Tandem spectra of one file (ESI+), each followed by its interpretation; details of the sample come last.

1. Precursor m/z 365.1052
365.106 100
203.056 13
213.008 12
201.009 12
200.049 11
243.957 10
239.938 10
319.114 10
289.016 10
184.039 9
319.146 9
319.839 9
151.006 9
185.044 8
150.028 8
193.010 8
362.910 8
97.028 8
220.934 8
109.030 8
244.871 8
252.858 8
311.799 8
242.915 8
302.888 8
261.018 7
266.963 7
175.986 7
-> Ion formula probably C12H22NaO11+. A better scan would help confirm this. Observed at 0.3 min.

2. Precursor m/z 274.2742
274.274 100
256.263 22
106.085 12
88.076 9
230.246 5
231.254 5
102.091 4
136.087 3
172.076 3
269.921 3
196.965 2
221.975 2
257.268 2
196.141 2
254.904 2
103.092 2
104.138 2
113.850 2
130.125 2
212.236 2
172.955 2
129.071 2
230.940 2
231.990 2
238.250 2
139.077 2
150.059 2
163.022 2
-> C16H36NO2+; most likely C16H35NO2 as [M+H]+. No structure assigned. Observed at 5.3 min.
Structure candidates, most likely first: Lauryldiethanolamine, CCCCCCCCCCCCN(CCO)CCO as [M+H]+, p=0.34 | Palmitic acid, CCCCCCCCCCCCCCCC(=O)O as [M+NH4]+, p=0.17 | not listed, p=0.49
Peak assignments: 256.263 C16H34NO+ | 230.246 C14H32NO+ | 212.236 C14H30N+ | 106.085 C4H12NO2+ | 102.091 C5H12NO+ | 88.076 C4H10NO+

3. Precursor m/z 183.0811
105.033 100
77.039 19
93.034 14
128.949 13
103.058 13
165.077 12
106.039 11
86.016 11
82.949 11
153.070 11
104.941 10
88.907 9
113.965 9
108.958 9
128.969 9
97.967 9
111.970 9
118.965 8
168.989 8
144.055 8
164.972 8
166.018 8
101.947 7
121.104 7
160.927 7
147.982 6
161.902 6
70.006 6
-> [M+H]+ of C13H10O; best candidate, uncertain: Benzophenone, O=C(c1ccccc1)c1ccccc1. Likely class: Benzene and substituted derivatives. Observed at 5.8 min.
Structure candidates for C13H10O [M+H]+, most likely first: Benzophenone, O=C(c1ccccc1)c1ccccc1, p=0.61 | not listed, p=0.39
Peak assignments: 153.070 C12H9+ | 105.033 C7H5O+ | 93.034 C6H5O+ | 77.039 C6H5+

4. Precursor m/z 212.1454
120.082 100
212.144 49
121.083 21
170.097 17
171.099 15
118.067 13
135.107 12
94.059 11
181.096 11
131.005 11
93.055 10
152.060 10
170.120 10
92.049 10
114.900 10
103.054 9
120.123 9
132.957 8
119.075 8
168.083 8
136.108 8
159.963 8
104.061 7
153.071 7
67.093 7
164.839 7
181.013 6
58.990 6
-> C15H18N+; most likely C15H17N as [M+H]+. No structure assigned. A better scan would help confirm this. Observed at 7.2 min.
Peak assignments: 212.144 C15H18N+ (precursor) | 170.097 C12H12N+ | 153.071 C12H9+ | 120.082 C8H10N+ | 118.067 C8H8N+ | 103.054 C8H7+ | 92.049 C6H6N+

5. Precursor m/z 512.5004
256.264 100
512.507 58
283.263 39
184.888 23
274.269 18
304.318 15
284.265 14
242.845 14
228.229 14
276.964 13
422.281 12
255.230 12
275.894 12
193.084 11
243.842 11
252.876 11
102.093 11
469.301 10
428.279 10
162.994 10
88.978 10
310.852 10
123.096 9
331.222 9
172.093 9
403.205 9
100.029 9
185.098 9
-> Ion formula probably C32H66NO3+. A better scan would help confirm this. Observed at 9.2 min.

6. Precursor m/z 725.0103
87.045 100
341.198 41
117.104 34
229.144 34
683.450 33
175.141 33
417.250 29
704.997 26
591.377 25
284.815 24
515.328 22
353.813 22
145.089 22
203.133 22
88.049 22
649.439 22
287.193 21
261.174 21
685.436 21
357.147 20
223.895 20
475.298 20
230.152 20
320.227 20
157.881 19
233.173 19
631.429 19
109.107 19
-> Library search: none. Formula: undetermined. Low-mass fragments fit 117.104 C5H13N2O+, 87.045 C4H7O2+. Observed at 9.6 min.

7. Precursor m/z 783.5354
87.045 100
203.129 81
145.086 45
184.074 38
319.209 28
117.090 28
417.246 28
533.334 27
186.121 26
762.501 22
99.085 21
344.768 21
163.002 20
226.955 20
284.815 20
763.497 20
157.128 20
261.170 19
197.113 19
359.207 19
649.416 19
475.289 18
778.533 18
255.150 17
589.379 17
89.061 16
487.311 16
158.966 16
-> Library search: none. Formula: undetermined. Low-mass fragments fit 89.061 C4H9O2+, 87.045 C4H7O2+. Observed at 10.0 min.

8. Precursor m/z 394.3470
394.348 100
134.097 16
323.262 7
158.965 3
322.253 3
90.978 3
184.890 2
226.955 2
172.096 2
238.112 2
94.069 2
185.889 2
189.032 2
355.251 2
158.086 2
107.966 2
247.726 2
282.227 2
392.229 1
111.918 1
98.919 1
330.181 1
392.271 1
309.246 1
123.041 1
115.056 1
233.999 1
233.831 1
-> [M+H]+ of C28H43N; a weak lead is DODPA, CC(C)(C)CC(C)(C)c1ccc(Nc2ccc(C(C)(C)CC(C)(C)C)cc2)cc1 or something close to it. Likely class: Benzene and substituted derivatives. Observed at 10.1 min.
Structure candidates for C28H43N [M+H]+, most likely first: DODPA, CC(C)(C)CC(C)(C)c1ccc(Nc2ccc(C(C)(C)CC(C)(C)C)cc2)cc1, p=0.43 | not listed, p=0.57
Peak assignments: 394.348 C28H44N+ (precursor) | 322.253 C23H32N+ | 134.097 C9H12N+ | 115.056 C9H7+

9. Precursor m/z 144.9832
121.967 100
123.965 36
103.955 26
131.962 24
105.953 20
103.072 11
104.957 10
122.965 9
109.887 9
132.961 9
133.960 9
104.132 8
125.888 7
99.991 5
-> Likely inorganic or metal-containing ion. Observed at 10.2 min.

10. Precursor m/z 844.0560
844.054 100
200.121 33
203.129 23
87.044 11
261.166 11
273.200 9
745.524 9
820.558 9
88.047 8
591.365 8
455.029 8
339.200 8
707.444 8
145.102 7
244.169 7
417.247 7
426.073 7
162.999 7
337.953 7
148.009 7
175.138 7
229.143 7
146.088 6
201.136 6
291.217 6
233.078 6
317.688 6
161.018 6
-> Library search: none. Formula: undetermined. Low-mass fragments fit 145.102 C11H13+, 87.044 C4H7O2+. Observed at 10.3 min.

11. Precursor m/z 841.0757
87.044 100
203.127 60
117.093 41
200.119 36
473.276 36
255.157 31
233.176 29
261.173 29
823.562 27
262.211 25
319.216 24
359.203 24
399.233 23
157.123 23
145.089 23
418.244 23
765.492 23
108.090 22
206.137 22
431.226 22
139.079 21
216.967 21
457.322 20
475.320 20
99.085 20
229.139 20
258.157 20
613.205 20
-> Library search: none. Formula: undetermined. Low-mass fragments fit 117.093 C6H13O2+, 87.044 C4H7O2+. Observed at 10.3 min.

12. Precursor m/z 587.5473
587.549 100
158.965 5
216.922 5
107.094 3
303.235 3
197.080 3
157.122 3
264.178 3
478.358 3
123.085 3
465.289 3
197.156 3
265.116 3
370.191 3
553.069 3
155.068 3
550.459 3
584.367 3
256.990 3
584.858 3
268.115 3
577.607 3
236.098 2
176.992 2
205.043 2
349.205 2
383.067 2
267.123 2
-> Ion formula C36H72N2NaO2+; adduct and structure open. Another ion of the same compound would help confirm this. Observed at 10.3 min.

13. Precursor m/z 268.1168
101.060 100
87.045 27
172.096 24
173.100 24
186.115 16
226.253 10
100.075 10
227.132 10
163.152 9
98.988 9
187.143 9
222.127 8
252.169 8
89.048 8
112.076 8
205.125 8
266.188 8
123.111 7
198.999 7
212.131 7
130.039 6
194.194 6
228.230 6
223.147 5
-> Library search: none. Candidate ion formulas, none certain: C13H18NO5+ (47% of fragment height). Low-mass fragments fit 87.045 C4H7O2+. Observed at 10.4 min.

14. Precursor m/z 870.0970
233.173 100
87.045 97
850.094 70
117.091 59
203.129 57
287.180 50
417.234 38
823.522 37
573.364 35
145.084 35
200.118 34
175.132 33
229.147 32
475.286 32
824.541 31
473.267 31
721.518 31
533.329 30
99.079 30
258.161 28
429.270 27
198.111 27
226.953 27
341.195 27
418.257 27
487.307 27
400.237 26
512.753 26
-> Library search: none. Formula: undetermined. Neutral losses: HF to 850.094. Low-mass fragments fit 87.045 C4H7O2+. Observed at 10.5 min.

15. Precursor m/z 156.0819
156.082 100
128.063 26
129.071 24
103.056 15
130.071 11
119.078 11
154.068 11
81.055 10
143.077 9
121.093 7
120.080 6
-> Ion formula probably C11H10N+. Observed at 10.6 min.

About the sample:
MS platform: maXis
Run type: blank
Method: RPLC positive mode, maXis impact HD
Title: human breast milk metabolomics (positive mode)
Tags: breast milk, prenatal, drugs
